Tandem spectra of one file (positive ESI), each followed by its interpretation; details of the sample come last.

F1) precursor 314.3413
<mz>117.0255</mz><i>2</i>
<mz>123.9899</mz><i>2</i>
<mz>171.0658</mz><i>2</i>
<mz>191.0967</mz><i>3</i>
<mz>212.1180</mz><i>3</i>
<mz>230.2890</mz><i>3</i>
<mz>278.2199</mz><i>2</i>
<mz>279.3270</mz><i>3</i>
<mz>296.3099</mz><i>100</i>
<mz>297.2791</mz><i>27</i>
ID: Tentative composition C20H44NO+. This scan alone may not settle the call. Retention time: 45.1 min.

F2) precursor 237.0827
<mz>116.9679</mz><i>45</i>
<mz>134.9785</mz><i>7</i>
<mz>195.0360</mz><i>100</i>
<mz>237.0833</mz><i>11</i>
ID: Probably not a sample metabolite as such: calcium adduct ion, CaC8H21O3S+. Retention time: 46.0 min.

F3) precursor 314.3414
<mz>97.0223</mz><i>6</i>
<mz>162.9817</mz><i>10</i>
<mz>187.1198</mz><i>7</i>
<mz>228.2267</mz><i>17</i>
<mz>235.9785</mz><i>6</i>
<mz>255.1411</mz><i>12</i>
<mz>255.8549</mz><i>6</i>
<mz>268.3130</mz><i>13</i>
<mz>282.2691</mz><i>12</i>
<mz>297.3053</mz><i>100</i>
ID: Tentative composition C20H44NO+. Retention time: 43.8 min.

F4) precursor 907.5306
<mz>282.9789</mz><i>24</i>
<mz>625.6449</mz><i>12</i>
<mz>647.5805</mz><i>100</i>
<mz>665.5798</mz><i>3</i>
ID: The ion is C47H81NaO13P+. This scan alone may not settle the call. Retention time: 45.1 min.

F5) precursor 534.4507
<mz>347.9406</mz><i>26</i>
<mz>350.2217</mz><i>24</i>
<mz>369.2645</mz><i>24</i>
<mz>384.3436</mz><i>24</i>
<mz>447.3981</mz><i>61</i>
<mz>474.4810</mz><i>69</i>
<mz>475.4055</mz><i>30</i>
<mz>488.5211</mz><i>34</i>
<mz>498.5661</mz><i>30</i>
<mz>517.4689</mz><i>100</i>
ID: Tentative composition C33H60NO4+. This scan alone may not settle the call. Much of the strong signal is not assigned to this ion. Retention time: 45.5 min.

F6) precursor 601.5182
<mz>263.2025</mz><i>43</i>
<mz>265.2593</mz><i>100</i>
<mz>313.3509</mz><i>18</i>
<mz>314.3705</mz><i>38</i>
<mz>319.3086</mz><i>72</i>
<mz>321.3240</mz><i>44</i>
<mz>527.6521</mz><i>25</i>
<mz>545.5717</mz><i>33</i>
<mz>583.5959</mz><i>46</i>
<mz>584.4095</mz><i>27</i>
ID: The ion is C39H69O4+. This scan alone may not settle the call. Much of the strong signal is not assigned to this ion. Retention time: 45.7 min.

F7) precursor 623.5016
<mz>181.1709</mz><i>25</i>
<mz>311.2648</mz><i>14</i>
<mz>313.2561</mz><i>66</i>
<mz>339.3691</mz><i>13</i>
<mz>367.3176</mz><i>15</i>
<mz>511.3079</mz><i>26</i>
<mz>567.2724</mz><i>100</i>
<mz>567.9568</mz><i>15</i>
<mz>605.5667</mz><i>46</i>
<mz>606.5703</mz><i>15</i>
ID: The ion is C41H67O4+. This scan alone may not settle the call. Much of the strong signal is not assigned to this ion. Retention time: 43.8 min.

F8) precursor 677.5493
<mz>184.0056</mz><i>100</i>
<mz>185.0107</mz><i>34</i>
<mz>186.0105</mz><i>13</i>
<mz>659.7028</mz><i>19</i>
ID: Reads as inorganic or metal-containing ion. This scan alone may not settle the call. Retention time: 44.5 min.

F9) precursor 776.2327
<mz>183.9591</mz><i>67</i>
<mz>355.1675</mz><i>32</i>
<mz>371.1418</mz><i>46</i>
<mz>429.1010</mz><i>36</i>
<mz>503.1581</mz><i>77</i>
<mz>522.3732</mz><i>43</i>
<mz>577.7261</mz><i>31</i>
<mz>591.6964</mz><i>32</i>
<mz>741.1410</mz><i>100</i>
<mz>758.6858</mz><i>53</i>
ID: Reads as siloxane background ion. This scan alone may not settle the call. Retention time: 46.1 min.

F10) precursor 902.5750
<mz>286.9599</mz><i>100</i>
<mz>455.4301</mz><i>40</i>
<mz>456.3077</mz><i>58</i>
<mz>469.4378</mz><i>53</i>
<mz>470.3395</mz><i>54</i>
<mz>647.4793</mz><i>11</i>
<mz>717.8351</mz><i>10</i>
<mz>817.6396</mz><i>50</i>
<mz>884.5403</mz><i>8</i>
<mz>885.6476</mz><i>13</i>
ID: The ion is C47H85NO13P+. Another ion of the same compound would help confirm this. Retention time: 45.0 min.

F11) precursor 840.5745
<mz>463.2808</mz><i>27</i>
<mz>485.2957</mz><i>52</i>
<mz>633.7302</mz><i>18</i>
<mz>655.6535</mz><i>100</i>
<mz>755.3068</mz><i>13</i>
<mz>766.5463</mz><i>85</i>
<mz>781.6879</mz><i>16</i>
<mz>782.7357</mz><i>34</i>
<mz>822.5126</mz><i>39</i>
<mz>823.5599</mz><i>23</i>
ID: Tentative composition C46H83NO10P+. This scan alone may not settle the call. Much of the strong signal is not assigned to this ion. Retention time: 43.9 min.

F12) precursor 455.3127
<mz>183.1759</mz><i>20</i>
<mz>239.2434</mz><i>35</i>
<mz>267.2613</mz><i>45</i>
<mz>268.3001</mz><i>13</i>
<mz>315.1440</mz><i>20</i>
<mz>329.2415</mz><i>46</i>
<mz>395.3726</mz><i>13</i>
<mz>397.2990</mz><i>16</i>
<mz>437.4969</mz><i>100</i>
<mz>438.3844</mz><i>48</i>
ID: Tentative composition C27H44NaO4+. Another ion of the same compound would help confirm this. Retention time: 44.6 min.

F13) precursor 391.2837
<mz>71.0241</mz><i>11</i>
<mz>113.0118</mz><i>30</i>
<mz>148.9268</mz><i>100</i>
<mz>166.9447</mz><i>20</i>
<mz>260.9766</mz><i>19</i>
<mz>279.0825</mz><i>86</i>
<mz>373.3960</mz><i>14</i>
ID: Tentative composition C24H39O4+. This scan alone may not settle the call. Much of the strong signal is not assigned to this ion. Retention time: 44.8 min.

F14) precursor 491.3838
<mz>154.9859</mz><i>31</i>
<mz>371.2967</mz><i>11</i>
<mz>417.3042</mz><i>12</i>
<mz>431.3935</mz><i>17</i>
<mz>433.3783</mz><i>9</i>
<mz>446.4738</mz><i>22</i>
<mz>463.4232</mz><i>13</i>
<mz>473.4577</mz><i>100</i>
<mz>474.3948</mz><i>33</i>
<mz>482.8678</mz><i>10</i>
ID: Tentative composition C29H51N2O4+. This scan alone may not settle the call. Much of the strong signal is not assigned to this ion. Retention time: 43.9 min.

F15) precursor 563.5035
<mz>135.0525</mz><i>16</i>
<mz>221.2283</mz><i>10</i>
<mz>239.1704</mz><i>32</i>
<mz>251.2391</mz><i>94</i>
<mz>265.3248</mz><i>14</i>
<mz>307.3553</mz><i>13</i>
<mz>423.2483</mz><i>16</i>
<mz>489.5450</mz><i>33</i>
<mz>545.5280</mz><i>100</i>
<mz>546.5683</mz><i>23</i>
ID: The ion is C36H67O4+. This scan alone may not settle the call. Retention time: 46.0 min.

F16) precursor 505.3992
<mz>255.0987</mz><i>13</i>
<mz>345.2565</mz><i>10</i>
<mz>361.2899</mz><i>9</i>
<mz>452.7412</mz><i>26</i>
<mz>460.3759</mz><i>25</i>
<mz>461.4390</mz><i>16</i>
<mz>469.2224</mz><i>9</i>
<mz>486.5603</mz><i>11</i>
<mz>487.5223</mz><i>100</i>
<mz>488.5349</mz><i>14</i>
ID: Tentative composition C30H53N2O4+. This scan alone may not settle the call. Much of the strong signal is not assigned to this ion. Retention time: 45.6 min.

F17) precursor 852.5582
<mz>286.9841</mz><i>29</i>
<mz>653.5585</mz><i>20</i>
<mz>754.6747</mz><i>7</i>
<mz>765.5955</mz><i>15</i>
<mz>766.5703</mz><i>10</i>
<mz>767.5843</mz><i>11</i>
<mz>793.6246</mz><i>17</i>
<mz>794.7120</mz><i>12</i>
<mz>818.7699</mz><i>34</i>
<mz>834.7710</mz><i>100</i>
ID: Tentative composition C43H83NO13P+. Much of the strong signal is not assigned to this ion. Retention time: 43.8 min.

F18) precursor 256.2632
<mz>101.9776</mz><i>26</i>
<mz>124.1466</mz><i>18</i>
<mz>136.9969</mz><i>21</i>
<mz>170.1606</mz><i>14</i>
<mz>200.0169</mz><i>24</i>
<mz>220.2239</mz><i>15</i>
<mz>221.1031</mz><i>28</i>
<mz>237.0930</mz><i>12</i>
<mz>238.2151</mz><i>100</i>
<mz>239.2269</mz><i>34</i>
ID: Tentative composition C16H34NO+. Much of the strong signal is not assigned to this ion. Retention time: 43.7 min.

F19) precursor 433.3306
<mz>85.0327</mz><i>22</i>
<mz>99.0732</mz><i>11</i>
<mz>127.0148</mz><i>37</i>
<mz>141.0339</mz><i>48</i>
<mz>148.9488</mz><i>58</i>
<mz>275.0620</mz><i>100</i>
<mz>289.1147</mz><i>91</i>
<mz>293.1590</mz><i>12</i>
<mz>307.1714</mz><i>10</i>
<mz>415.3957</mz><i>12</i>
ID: Tentative composition C27H45O4+. This scan alone may not settle the call. Much of the strong signal is not assigned to this ion. Retention time: 45.2 min.

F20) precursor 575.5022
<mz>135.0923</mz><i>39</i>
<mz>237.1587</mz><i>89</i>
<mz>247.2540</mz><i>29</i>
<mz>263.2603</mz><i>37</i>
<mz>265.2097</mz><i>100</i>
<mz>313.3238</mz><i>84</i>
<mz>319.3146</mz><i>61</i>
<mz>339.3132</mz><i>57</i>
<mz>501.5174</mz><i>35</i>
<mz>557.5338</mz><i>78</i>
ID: The ion is C37H67O4+. This scan alone may not settle the call. Much of the strong signal is not assigned to this ion. Retention time: 45.4 min.

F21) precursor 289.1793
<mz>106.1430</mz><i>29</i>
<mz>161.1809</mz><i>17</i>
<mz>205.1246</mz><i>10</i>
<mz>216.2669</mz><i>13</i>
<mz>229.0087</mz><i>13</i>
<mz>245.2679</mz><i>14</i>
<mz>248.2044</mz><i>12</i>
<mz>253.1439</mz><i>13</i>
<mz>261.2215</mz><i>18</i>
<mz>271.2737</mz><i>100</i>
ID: Tentative composition C18H25O3+. This scan alone may not settle the call. Much of the strong signal is not assigned to this ion. Retention time: 45.4 min.

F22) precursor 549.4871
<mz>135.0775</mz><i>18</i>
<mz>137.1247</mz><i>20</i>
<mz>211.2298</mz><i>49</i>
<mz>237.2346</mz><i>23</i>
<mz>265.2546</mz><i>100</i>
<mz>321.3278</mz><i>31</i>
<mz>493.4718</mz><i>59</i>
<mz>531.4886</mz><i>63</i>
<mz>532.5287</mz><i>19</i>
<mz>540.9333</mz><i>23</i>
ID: The ion is C35H65O4+. This scan alone may not settle the call. Much of the strong signal is not assigned to this ion. Retention time: 44.4 min.

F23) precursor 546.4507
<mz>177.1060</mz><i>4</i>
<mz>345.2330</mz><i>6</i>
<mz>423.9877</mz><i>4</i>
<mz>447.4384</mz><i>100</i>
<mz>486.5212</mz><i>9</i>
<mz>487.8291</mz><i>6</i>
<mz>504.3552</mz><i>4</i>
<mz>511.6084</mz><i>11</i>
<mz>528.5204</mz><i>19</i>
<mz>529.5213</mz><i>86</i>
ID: Tentative composition C34H60NO4+. This scan alone may not settle the call. Much of the strong signal is not assigned to this ion. Retention time: 45.4 min.

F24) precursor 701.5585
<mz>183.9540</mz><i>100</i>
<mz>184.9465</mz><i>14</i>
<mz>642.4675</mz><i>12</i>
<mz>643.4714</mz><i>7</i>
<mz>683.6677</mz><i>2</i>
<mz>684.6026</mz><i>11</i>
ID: Tentative composition C39H78N2O6P+. Retention time: 45.8 min.

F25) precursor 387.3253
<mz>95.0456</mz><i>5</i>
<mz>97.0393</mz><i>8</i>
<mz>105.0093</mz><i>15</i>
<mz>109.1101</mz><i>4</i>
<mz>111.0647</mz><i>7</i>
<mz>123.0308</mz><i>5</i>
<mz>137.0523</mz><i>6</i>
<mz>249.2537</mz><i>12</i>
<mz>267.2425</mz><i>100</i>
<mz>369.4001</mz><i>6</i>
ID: The ion is C26H43O2+. This scan alone may not settle the call. Much of the strong signal is not assigned to this ion. Retention time: 43.9 min.

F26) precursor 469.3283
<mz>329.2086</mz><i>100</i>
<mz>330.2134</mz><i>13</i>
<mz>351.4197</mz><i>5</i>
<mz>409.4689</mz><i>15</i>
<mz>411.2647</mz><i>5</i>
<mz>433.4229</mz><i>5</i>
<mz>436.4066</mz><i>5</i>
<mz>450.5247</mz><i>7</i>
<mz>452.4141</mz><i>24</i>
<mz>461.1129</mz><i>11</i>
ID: C28H46NaO4+; most likely C28H46O4 as [M+Na]+. No structure assigned. Class: Benzene and substituted derivatives. This scan alone may not settle the call. Retention time: 43.6 min.
Ranked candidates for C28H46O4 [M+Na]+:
- Didecyl phthalate, CCCCCCCCCCOC(=O)c1ccccc1C(=O)OCCCCCCCCCC, p=0.30
- bis(3-ethyl-2-methylheptan-2-yl) benzene-1,2-dicarboxylate, CCCCC(CC)C(C)(C)OC(=O)c1ccccc1C(=O)OC(C)(C)C(CC)CCCC, p=0.14
- bis(2-propylheptyl) benzene-1,2-dicarboxylate, CCCCCC(CCC)COC(=O)c1ccccc1C(=O)OCC(CCC)CCCCC, p=0.08
- didecan-2-yl benzene-1,2-dicarboxylate, CCCCCCCCC(C)OC(=O)c1ccccc1C(=O)OC(C)CCCCCCCC, p=0.05
- not listed, p=0.43
Peak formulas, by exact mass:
- 329.2086 C19H30NaO3+ loss of C9H16O

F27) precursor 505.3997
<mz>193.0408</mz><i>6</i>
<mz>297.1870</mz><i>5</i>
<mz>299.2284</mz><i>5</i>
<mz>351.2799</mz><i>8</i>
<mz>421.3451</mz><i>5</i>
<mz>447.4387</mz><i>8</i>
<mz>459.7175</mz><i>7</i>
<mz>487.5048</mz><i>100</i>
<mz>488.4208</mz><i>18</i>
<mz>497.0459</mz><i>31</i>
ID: Tentative composition C30H53N2O4+. This scan alone may not settle the call. Much of the strong signal is not assigned to this ion. Retention time: 44.4 min.

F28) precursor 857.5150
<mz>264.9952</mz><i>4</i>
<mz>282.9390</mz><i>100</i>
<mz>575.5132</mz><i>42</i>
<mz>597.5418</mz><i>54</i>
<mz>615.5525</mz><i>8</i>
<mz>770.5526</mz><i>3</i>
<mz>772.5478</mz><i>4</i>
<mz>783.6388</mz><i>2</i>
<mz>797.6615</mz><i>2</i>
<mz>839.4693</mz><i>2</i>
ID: Tentative composition C43H79NaO13P+. This scan alone may not settle the call. Retention time: 43.8 min.

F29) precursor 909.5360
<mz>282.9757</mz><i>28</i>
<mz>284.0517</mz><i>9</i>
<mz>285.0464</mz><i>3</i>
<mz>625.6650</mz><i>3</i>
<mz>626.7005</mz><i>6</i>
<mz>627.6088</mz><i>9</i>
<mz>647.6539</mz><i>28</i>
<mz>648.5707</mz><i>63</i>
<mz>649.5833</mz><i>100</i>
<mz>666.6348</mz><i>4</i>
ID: Tentative composition C47H81NaO13P+. What was isolated is the M+2 isotope of that ion. Retention time: 45.5 min.

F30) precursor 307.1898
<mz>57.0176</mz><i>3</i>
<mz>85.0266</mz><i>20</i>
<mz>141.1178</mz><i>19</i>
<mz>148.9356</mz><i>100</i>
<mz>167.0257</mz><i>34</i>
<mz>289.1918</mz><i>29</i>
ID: The ion is C18H27O4+. This scan alone may not settle the call. Much of the strong signal is not assigned to this ion. Retention time: 45.2 min.

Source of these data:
Sample origin: Homo sapiens
Acquired on: LTQ Orbitrap Velos
Study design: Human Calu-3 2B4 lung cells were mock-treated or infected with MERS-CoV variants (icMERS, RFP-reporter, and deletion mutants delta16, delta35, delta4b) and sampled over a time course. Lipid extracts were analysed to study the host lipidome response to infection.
Method: lipidomics, positive mode
Time: 0 hours
Material: Calu-3 2B4 cells
Treatment: mock infection
Dataset: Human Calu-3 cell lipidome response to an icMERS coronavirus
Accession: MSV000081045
